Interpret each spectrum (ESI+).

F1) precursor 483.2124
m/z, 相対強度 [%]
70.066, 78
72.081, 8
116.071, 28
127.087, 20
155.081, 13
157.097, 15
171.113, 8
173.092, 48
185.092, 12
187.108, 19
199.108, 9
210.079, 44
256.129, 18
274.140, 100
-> By mass alone: 173.092 C7H13N2O3+, 171.113 C8H15N2O2+, 157.097 C7H13N2O2+, 155.081 C7H11N2O2+, 127.087 C6H11N2O+, 116.071 C5H10NO2+, 72.081 C4H10N+, 70.066 C4H8N+. RT = 1.3 min

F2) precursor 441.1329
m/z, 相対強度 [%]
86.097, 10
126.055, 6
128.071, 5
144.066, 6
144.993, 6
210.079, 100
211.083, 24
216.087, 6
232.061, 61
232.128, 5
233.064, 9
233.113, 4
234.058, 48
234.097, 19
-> Ion formula probably C14H30N2NaO8S2+. Likely class: Oxazinanes. RT = 1.3 min.
Fragment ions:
  m/z 86.097 C5H12N+
  m/z 126.055 C6H8NO2+
  m/z 128.071 C6H10NO2+
  m/z 144.066 C6H10NO3+
  m/z 144.993 C3H6NaO3S+
  m/z 210.079 C7H16NO4S+
  m/z 234.097 C9H16NO6+

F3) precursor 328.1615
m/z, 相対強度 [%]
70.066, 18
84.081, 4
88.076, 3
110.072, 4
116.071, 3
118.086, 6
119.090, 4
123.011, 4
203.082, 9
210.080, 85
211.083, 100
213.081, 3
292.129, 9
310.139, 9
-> By mass alone: 118.086 C5H12NO2+, 70.066 C4H8N+. RT = 1.3 min

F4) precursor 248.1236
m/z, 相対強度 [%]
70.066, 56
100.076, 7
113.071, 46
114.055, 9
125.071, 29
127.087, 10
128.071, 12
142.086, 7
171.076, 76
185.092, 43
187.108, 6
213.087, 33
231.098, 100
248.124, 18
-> [M+H]+ of C9H17N3O5; a weak lead is CC(NC(CCCNC(N)=O)C(=O)O)C(=O)O or something close to it. Likely class: Carboxylic acids and derivatives. RT = 1.3 min.
Fragment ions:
  m/z 70.066 C4H8N+
  m/z 100.076 C5H10NO+
  m/z 113.071 C5H9N2O+
  m/z 114.055 C5H8NO2+
  m/z 125.071 C6H9N2O+
  m/z 127.087 C6H11N2O+
  m/z 128.071 C6H10NO2+
  m/z 142.086 C7H12NO2+
  m/z 171.076 C7H11N2O3+
  m/z 185.092 C8H13N2O3+
  m/z 187.108 C8H15N2O3+
  m/z 213.087 C9H13N2O4+
  m/z 231.098 C9H15N2O5+
  m/z 248.124 C9H18N3O5+ (precursor)

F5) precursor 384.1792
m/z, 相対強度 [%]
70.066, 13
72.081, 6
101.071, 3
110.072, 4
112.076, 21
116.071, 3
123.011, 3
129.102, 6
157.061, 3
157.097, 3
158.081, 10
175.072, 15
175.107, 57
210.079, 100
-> By mass alone: 158.081 C7H12NO3+, 129.102 C6H13N2O+, 112.076 C6H10NO+, 72.081 C4H10N+, 70.066 C4H8N+. RT = 1.3 min

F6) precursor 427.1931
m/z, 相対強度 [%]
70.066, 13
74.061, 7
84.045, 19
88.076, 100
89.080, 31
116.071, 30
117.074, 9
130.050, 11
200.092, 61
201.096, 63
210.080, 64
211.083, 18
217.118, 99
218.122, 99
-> By mass alone: 130.050 C5H8NO3+, 116.071 C5H10NO2+, 88.076 C4H10NO+, 84.045 C4H6NO+, 74.061 C3H8NO+, 70.066 C4H8N+. RT = 1.3 min

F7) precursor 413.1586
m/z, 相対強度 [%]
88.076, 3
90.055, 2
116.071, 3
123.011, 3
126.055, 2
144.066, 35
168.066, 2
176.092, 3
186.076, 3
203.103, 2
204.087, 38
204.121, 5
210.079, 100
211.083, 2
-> Precursor loses C8H13NO5 to 210.079. By mass alone: 144.066 C6H10NO3+. Candidate ion formulas, none certain: C15H29N2O9S+ (score 0.16, explains 92%). RT = 1.4 min

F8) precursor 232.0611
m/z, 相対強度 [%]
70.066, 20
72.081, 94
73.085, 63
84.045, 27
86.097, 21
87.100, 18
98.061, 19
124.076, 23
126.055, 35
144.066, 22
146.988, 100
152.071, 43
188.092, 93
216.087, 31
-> [M+Na]+ of C7H15NO4S; a weak lead is 3[N-Morpholino]propane sulfonic acid, O=S(=O)(O)CCCN1CCOCC1 or something close to it. Another ion of the same compound would help confirm this. RT = 1.4 min.
Fragment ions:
  m/z 70.066 C4H8N+
  m/z 72.081 C4H10N+
  m/z 84.045 C4H6NO+
  m/z 86.097 C5H12N+
  m/z 98.061 C5H8NO+
  m/z 124.076 C7H10NO+
  m/z 126.055 C6H8NO2+
  m/z 144.066 C6H10NO3+

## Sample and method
Sample origin: Streptomyces clavuligerus
MS platform: Q Exactive
Sample: extract: methanol; genotype: nocE overexpression
Data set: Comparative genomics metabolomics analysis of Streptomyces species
